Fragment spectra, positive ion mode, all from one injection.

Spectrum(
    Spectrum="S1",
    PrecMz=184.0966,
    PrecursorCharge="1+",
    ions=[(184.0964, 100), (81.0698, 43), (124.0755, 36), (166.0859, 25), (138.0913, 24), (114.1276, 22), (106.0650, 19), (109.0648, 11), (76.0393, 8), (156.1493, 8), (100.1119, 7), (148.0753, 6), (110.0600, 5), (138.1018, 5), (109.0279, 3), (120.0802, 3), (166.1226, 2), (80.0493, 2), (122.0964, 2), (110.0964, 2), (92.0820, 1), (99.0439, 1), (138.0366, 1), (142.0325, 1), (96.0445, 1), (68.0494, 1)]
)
C9H14NO3+; most likely C9H13NO3 as [M+H]+. No structure assigned. This scan alone may not settle the call. Eluted at 9.7 min.
Ranked candidates for C9H13NO3 [M+H]+: CC1(C)OC(=O)C2C(=O)NCCC21 (0.06) | O=C(O)CC12CCCN1C(=O)CC2 (in silico) (0.04) | other (0.90)
Fragment ions: 184.0964 C9H14NO3+ precursor | 166.0859 C9H12NO2+ (loss of H2O) | 148.0753 C9H10NO+ (loss of 2 H2O) | 138.0913 C8H12NO+ (loss of CH2O2) | 124.0755 C7H10NO+ (loss of C2H4O2) | 122.0964 C8H12N+ (loss of CH2O3) | 120.0802 C8H10N+ (loss of CH2O2 + H2O) | 110.0600 C6H8NO+ (loss of C3H6O2) | 109.0648 C7H9O+ (loss of C2H5NO2) | 109.0279 C6H5O2+ (loss of C3H9NO) | 106.0650 C7H8N+ (loss of C2H6O3) | 100.1119 C6H14N+ (loss of C3O3) | 81.0698 C6H9+ (loss of C3H5NO3) | 80.0493 C5H6N+ (loss of C4H8O3) | 76.0393 C2H6NO2+ (loss of C7H8O)

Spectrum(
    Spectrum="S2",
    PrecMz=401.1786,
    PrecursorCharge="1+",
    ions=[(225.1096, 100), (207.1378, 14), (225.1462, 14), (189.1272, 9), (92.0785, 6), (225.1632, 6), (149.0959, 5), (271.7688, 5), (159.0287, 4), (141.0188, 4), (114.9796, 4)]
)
Losses from the precursor: C6H8O6 to 225.1462. Low-mass fragments fit 149.0959 C10H13O+. No confident formula. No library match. Eluted at 9.6 min.

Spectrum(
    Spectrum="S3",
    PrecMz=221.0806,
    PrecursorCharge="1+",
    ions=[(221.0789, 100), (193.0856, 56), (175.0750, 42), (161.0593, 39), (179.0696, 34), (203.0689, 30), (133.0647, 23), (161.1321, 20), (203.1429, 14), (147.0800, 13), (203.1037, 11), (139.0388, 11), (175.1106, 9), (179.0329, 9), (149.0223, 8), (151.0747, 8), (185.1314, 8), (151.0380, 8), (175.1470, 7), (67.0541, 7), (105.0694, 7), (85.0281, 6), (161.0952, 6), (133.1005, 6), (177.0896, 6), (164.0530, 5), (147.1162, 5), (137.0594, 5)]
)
Losses from the precursor: CO to 193.0856, C2H2O to 179.0696, CH2O2 to 175.0750, C2H4O2 to 161.0593. Tentative formulas, best first: C12H13O4+ (57% of fragment height). The first would be C12H12O4 as [M+H]+. Under C12H13O4+: fragments: 193.0856 C11H13O3+, 179.0696 C10H11O3+, 179.0329 C9H7O4+, 175.0750 C11H11O2+, 161.0593 C10H9O2+, 151.0747 C9H11O2+, 151.0380 C8H7O3+, 149.0223 C8H5O3+, 147.0800 C10H11O+, 139.0388 C7H7O3+, 137.0594 C8H9O2+, 133.1005 C10H13+, 133.0647 C9H9O+, 105.0694 C8H9+, 85.0281 C4H5O2+, 67.0541 C5H7+. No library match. Eluted at 9.8 min.

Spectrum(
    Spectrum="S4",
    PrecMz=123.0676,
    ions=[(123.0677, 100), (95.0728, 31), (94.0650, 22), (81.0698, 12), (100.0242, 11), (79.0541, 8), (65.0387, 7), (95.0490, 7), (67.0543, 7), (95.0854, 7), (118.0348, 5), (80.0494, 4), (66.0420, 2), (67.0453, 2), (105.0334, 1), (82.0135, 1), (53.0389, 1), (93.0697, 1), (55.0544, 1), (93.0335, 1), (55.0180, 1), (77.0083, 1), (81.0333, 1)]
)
Losses from the precursor: CO to 95.0728. Low-mass fragments fit 95.0490 C6H7O+, 94.0650 C6H8N+, 81.0698 C6H9+, 80.0494 C5H6N+, 79.0541 C6H7+, 67.0543 C5H7+, 65.0387 C5H5+. No confident formula. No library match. Eluted at 9.7 min.

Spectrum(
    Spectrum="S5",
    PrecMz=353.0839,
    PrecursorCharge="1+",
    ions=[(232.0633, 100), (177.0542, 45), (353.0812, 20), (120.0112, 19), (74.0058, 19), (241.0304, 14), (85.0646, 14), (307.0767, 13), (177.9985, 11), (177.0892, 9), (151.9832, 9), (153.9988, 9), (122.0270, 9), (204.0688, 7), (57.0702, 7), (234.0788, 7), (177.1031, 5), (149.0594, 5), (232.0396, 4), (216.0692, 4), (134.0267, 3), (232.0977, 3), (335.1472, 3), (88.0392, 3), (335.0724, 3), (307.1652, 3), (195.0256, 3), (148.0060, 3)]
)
Low-mass fragments fit 85.0646 C5H9O+, 57.0702 C4H9+. Tentative formulas, best first: C12H21N2O6S2+ (92% of fragment height). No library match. Eluted at 9.7 min.

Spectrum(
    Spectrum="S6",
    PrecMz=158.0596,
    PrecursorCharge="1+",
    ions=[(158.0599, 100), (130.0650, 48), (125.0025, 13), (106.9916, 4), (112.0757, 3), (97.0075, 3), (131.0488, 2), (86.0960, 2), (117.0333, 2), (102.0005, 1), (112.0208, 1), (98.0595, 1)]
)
Tentatively Indole-3-acetic acid, O=C(O)Cc1c[nH]c2ccccc12 (C10H9NO2, [M+H-H2O]+). Eluted at 9.5 min.
Ranked candidates for C10H9NO2 [M+H-H2O]+: Indole-3-acetic acid, O=C(O)Cc1c[nH]c2ccccc12 (0.57) | other (0.43)
Fragment ions: 158.0599 C10H8NO+ precursor | 130.0650 C9H8N+ (loss of CO)

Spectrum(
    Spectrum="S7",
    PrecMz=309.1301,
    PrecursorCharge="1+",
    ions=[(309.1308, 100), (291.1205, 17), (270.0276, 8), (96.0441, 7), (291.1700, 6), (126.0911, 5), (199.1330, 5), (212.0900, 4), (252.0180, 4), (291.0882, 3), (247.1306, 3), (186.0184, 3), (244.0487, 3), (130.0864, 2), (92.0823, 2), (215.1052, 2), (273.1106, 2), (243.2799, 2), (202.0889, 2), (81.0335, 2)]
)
Tentative composition C14H22NaO6+. Another ion of the same compound would help confirm this. Eluted at 9.7 min.

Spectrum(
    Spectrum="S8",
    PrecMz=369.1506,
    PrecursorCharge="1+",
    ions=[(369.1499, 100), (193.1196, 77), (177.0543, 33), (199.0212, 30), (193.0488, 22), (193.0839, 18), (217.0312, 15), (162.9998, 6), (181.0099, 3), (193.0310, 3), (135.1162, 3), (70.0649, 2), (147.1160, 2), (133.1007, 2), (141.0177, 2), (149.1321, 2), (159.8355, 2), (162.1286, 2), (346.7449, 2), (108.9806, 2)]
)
C16H26NaO8+; most likely C16H26O8 as [M+Na]+. No structure assigned. Eluted at 9.8 min.
Fragment ions: 369.1499 C16H26NaO8+ precursor | 217.0312 C6H10NaO7+ (loss of C10H16O) | 199.0212 C6H8NaO6+ (loss of C10H18O2) | 193.1196 C10H18NaO2+ (loss of C6H8O6) | 193.0839 C9H14NaO3+ (loss of C7H12O5) | 193.0488 C10H9O4+ (loss of C6H17NaO4) | 177.0543 C10H9O3+ (loss of C6H17NaO5) | 162.9998 C6H4NaO4+

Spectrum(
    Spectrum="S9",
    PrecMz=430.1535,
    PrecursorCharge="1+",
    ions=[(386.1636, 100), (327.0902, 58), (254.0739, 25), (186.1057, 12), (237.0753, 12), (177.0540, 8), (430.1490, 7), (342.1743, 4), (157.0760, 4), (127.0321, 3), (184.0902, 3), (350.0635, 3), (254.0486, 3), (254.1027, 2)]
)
Losses from the precursor: CO2 to 386.1636. No confident formula. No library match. Eluted at 9.6 min.

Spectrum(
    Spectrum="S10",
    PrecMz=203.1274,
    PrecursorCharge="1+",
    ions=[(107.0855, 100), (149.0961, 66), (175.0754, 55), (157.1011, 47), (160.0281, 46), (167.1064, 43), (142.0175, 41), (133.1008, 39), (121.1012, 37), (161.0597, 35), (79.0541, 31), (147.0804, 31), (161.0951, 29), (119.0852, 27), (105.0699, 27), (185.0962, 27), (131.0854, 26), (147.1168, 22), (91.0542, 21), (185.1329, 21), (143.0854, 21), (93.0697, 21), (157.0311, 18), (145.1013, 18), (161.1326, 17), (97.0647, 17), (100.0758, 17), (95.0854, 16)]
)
The ion is C10H19O4+. Eluted at 9.8 min.

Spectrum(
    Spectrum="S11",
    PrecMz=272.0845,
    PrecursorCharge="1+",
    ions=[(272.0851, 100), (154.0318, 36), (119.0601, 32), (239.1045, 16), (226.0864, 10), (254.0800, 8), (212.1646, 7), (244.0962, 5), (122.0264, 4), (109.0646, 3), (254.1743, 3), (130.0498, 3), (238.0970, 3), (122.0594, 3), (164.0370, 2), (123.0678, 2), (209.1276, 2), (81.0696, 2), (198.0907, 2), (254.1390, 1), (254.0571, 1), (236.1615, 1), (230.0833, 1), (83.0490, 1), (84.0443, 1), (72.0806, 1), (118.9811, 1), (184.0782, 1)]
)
Tentatively Cc1c(CSc2nc3ccccc3[nH]2)[nH]ccc1=O (C14H13N3OS, [M+H]+). Likely class: Benzimidazoles. Eluted at 9.8 min.
Ranked candidates for C14H13N3OS [M+H]+: Cc1c(CSc2nc3ccccc3[nH]2)[nH]ccc1=O (0.67) | other (0.33)
Fragment ions: 272.0851 C14H14N3OS+ precursor | 239.1045 C14H13N3O+• | 238.0970 C14H12N3O+ (loss of H2S) | 198.0907 C13H12NO+ (loss of CH2N2S) | 154.0318 C7H8NOS+ (loss of C7H6N2) | 122.0594 C7H8NO+ (loss of C7H6N2S) | 119.0601 C7H7N2+ (loss of C7H7NOS) | 109.0646 C7H9O+ (loss of C7H5N3S) | 81.0696 C6H9+ (loss of C8H5N3OS)

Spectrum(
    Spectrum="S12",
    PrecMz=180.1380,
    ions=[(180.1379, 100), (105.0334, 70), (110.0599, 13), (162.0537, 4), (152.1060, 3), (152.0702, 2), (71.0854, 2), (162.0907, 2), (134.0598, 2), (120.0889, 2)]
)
Tentative composition C11H18NO+. Eluted at 9.6 min.

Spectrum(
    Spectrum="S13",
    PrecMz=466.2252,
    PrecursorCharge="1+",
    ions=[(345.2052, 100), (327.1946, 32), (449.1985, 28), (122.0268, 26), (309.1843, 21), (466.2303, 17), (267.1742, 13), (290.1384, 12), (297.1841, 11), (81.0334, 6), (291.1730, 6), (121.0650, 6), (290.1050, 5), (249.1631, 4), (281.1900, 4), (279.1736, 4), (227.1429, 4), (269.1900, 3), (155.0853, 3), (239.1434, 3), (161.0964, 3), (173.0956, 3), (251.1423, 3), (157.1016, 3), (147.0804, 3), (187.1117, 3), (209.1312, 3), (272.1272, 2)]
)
C24H36NO6S+; most likely C24H35NO6S as [M+H]+. No structure assigned. Likely class: Steroids and steroid derivatives. Eluted at 9.7 min.
Fragment ions: 466.2303 C24H36NO6S+ precursor | 449.1985 C24H33O6S+ (loss of NH3) | 345.2052 C21H29O4+ (loss of C3H7NO2S) | 327.1946 C21H27O3+ (loss of C3H9NO3S) | 309.1843 C21H25O2+ (loss of C3H11NO4S) | 297.1841 C20H25O2+ (loss of C4H11NO4S) | 291.1730 C21H23O+ (loss of C3H13NO5S) | 290.1384 C16H20NO4+ (loss of C8H16O2S) | 290.1050 C12H20NO5S+ (loss of C12H16O) | 281.1900 C20H25O+ (loss of C4H11NO5S) | 279.1736 C20H23O+ (loss of C4H13NO5S) | 267.1742 C19H23O+ (loss of C5H13NO5S) | 249.1631 C19H21+ | 227.1429 C16H19O+ | 122.0268 C3H8NO2S+ | 121.0650 C8H9O+ | 81.0334 C5H5O+

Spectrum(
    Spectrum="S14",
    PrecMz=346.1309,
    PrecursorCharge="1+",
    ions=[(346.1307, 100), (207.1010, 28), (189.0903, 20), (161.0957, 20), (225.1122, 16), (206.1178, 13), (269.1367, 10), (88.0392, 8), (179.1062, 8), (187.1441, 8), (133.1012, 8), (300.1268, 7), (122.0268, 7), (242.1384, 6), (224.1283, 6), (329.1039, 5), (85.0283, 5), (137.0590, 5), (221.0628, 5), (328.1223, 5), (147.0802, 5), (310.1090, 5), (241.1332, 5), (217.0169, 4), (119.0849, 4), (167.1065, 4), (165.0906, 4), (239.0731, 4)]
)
C15H24NO6S+; most likely C15H23NO6S as [M+H]+. No structure assigned. Eluted at 9.7 min.
Fragment ions: 346.1307 C15H24NO6S+ precursor | 329.1039 C15H21O6S+ (loss of NH3) | 300.1268 C14H22NO4S+ (loss of CH2O2) | 242.1384 C12H20NO4+ (loss of C3H4O2S) | 239.0731 C12H15O3S+ (loss of C3H9NO3) | 225.1122 C12H17O4+ (loss of C3H7NO2S) | 224.1283 C12H18NO3+ (loss of C3H6O3S) | 221.0628 C12H13O2S+ (loss of C3H11NO4) | 217.0169 C8H9O5S+ (loss of C7H15NO) | 207.1010 C12H15O3+ (loss of C3H9NO3S) | 206.1178 C12H16NO2+ (loss of C3H8O4S) | 189.0903 C12H13O2+ (loss of C3H11NO4S) | 179.1062 C11H15O2+ (loss of C4H9NO4S) | 167.1065 C10H15O2+ (loss of C5H9NO4S) | 165.0906 C10H13O2+ (loss of C5H11NO4S) | 161.0957 C11H13O+ (loss of C4H11NO5S) | 147.0802 C10H11O+ (loss of C5H13NO5S) | 137.0590 C8H9O2+ | 133.1012 C10H13+ | 122.0268 C3H8NO2S+ | 119.0849 C9H11+ | 88.0392 C3H6NO2+ | 85.0283 C4H5O2+

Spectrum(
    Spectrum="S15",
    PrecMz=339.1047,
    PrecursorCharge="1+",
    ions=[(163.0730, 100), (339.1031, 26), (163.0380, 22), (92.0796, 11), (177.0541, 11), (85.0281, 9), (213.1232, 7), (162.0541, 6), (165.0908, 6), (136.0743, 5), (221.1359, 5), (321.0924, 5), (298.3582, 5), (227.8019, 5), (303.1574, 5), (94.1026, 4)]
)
Tentative composition C14H20NaO8+. Eluted at 9.6 min.
Fragment ions: 339.1031 C14H20NaO8+ precursor | 177.0541 C10H9O3+ (loss of C4H11NaO5) | 165.0908 C10H13O2+ (loss of C4H7NaO6) | 163.0730 C8H12NaO2+ (loss of C6H8O6) | 163.0380 C9H7O3+ (loss of C5H13NaO5) | 85.0281 C4H5O2+

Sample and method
Sample origin: Homo sapiens
Material: urine
Method: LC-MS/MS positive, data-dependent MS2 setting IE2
Treatment: smokers
Project: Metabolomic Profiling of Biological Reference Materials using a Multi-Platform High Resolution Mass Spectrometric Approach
